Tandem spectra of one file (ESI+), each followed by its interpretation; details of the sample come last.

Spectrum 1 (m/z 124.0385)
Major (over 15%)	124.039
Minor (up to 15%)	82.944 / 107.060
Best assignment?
Ion formula C6H6NO2+; adduct and structure open. A better scan would help confirm this. Elutes at 456 s.

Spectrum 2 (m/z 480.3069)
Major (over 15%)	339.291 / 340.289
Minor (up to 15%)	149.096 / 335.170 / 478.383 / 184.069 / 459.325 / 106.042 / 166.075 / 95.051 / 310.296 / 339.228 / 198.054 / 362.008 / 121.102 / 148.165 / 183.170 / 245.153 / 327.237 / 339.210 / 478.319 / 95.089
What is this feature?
Best ion formula, uncertain: C23H47NO7P+. Class: Glycerophospholipids. Elutes at 461 s.
Peaks:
339.291 C21H39O3+
339.228 C16H36O5P+
245.153 C16H21O2+
149.096 C10H13O+
121.102 C9H13+
95.051 C6H7O+

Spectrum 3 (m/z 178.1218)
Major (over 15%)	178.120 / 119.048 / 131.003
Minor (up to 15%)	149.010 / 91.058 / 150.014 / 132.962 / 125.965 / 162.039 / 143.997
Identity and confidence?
Ion formula C11H16NO+; adduct and structure open. A better scan would help confirm this. Elutes at 457 s.

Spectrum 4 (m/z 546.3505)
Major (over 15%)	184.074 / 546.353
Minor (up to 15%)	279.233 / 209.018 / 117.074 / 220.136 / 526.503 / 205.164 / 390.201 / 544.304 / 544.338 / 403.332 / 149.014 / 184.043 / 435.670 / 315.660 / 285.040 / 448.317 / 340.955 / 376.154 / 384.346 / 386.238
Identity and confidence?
Ion C28H53NO7P+, likely [M+H]+ of C28H52NO7P; structure open. Class: Glycerophospholipids. A better scan would help confirm this. Elutes at 454 s.
Peaks:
546.353 precursor
448.317 C23H47NO5P+ loss of C5H6O2
403.332 C23H48O3P+
390.201 C18H33NO6P+
384.346 C23H46NO3+
376.154 C16H27NO7P+
279.233 C18H31O2+
184.074 C5H15NO4P+

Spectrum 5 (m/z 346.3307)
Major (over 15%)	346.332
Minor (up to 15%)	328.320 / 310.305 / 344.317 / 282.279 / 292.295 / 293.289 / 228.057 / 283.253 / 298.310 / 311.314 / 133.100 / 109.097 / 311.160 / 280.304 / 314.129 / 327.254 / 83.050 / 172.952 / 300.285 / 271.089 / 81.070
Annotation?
Best ion formula, uncertain: C20H44NO3+. Elutes at 459 s.

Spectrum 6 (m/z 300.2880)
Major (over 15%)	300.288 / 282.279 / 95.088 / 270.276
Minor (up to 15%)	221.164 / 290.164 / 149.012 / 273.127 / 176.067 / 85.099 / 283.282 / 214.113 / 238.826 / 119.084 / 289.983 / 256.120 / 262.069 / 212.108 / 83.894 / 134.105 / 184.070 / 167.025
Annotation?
Best ion formula, uncertain: C18H38NO2+. Elutes at 458 s.

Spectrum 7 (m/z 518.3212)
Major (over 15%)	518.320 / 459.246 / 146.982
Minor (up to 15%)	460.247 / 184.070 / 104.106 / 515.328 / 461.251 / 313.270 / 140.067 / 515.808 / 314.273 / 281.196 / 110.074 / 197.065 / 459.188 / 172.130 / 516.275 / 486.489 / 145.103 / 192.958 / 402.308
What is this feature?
Ion C24H50NNaO7P+, likely [M+Na]+ of C24H50NO7P; structure open. Class: Glycerophospholipids. Elutes at 460 s.
Peaks:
518.320 precursor
459.246 C21H41NaO7P+ loss of C3H9N
402.308 C20H46NNaO3P+
313.270 C19H37O3+
146.982 C2H5NaO4P+
140.067 C5H11NNaO2+
104.106 C5H14NO+

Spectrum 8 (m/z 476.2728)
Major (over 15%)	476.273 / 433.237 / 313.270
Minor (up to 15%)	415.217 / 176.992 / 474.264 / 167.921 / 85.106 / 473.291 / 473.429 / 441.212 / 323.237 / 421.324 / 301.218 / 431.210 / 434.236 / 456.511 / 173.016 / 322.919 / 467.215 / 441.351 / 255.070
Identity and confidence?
Tentatively the lipid LPE 16:0 (C21H44NO7P, [M+Na]+). Elutes at 455 s.

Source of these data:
Source: Mus musculus
Mass spectrometer: maXis
Preparation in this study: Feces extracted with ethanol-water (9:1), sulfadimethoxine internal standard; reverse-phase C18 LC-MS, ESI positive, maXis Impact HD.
Strain: C57Bl/6
Time: 6 months
Method: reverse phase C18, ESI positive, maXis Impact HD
Material: feces
Treatment: high-fat diet
Health: T1d, NASH driven HCC
Extract: ethanol-water (9:1)
Antibiotics: none
Title: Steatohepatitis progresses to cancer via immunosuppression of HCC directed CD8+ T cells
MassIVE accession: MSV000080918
